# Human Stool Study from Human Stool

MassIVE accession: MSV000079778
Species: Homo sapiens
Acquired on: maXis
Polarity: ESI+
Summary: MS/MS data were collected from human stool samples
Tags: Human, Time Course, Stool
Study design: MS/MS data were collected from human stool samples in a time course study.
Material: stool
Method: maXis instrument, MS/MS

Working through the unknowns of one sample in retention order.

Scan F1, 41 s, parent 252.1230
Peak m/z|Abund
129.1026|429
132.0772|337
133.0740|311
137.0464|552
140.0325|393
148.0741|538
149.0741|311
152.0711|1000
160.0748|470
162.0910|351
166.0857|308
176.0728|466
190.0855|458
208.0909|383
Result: Fragments: 190.0855 C11H12NO2+, 176.0728 C10H10NO2+, 160.0748 C10H10NO+, 152.0711 C8H10NO2+, 148.0741 C9H10NO+, 140.0325 C6H6NO3+. Ion formula probably C13H18NO4+. Confidence 0.77.

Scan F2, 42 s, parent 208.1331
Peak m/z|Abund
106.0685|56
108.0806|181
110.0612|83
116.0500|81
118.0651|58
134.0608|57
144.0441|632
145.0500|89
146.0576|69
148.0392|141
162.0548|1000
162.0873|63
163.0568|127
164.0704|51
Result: Fragments: 118.0651 C8H8N+, 110.0612 C6H8NO+, 108.0806 C7H10N+. The ion is C12H18NO2+. Much of the strong signal is not assigned to this ion.

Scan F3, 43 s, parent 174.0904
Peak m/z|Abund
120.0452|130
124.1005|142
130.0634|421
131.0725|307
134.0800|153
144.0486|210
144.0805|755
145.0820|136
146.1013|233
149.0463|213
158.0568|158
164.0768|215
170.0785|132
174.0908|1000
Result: Ion formula probably C11H12NO+. Much of the strong signal is not assigned to this ion.

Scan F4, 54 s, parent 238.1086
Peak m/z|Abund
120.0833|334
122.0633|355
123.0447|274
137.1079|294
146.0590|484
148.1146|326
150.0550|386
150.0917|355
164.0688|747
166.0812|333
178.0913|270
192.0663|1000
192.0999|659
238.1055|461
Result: Peaks explained: 192.0999 C11H14NO2+, 192.0663 C10H10NO3+, 164.0688 C9H10NO2+, 146.0590 C9H8NO+. Likely formula C12H15NO4 ([M+H]+, ion C12H16NO4+). Confidence 0.80.
Candidates for C12H15NO4 [M+H]+, with the chance of each: 0.25 Ethopabate, CCOc1cc(NC(C)=O)ccc1C(=O)OC; 0.75 none of these

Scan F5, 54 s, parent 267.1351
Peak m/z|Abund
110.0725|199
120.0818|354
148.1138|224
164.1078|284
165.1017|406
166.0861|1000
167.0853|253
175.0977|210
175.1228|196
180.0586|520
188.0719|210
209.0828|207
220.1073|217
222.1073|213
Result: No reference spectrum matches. Formula candidates: C13H19N2O4+, score 0.17.

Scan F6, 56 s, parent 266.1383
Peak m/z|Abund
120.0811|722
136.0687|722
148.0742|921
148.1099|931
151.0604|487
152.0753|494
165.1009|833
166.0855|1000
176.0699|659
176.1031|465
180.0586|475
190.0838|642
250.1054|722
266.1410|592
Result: Fragment formulas: 166.0855 C9H12NO2+, 148.0742 C9H10NO+. Ion formula probably C14H20NO4+. Confidence 0.59.

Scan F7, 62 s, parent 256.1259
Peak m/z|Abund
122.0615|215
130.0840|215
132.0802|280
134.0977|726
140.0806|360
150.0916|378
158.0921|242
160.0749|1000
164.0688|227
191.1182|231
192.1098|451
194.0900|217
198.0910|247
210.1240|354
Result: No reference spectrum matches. Formula candidates: C11H18N3O4+, score 0.23. Mass differences fit CH2O2 + H2O to 192.1098.

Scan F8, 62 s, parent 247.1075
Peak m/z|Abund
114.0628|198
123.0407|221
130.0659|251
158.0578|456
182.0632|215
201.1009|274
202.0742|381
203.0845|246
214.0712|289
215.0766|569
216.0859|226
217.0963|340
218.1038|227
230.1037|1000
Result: Fragments: 217.0963 C12H13N2O2+, 201.1009 C12H13N2O+, 130.0659 C9H8N+. Ion formula probably C13H15N2O3+. Confidence 0.83.

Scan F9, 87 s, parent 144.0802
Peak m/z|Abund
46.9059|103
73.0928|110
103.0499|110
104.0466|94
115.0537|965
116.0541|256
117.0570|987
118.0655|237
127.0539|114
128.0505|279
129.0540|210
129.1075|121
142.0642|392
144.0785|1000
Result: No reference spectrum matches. Formula candidates: C10H10N+, score 0.95. Assuming C10H10N+: fragments: 128.0505 C9H6N+, 127.0539 C10H7+, 118.0655 C8H8N+, 115.0537 C9H7+. Mass differences fit NH3 to 127.0539.

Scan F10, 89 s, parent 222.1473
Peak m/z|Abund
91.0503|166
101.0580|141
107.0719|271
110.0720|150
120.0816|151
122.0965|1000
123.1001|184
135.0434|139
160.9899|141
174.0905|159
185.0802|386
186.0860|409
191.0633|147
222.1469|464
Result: Ion formula probably C13H20NO2+. A better scan would help confirm this. Much of the strong signal is not assigned to this ion.

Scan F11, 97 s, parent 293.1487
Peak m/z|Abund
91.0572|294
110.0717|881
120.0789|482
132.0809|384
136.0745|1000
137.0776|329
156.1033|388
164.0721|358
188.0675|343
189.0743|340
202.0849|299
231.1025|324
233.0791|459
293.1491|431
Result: Ion formula probably C15H21N2O4+. A better scan would help confirm this. Confidence 0.86.

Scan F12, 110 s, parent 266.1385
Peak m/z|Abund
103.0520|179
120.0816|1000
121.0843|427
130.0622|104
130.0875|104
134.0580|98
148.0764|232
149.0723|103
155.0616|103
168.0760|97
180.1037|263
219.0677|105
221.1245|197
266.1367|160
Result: Fragments: 180.1037 C10H14NO2+, 148.0764 C9H10NO+, 120.0816 C8H10N+. Ion formula probably C14H20NO4+. Likely class: Carboxylic acids and derivatives. Confidence 0.80.

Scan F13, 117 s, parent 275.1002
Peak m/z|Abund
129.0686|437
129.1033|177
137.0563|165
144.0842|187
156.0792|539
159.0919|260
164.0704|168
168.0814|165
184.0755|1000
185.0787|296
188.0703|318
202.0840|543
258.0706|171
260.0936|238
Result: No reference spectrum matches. Formula candidates: C14H15N2O4+, score 0.33.

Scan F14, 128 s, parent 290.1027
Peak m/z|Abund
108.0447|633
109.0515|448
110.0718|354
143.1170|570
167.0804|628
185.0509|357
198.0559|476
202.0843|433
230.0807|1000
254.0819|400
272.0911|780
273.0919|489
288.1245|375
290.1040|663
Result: Fragments: 272.0911 C15H14NO4+, 230.0807 C13H12NO3+, 198.0559 C12H8NO2+, 108.0447 C6H6NO+. Ion formula probably C15H16NO5+.

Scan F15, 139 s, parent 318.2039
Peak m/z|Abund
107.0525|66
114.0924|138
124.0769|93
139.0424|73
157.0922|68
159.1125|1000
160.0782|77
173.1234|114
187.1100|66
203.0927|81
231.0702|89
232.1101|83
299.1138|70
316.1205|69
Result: Fragments: 187.1100 C13H15O+, 124.0769 C7H10NO+, 114.0924 C6H12NO+. Ion formula probably C19H28NO3+. Much of the strong signal is not assigned to this ion.
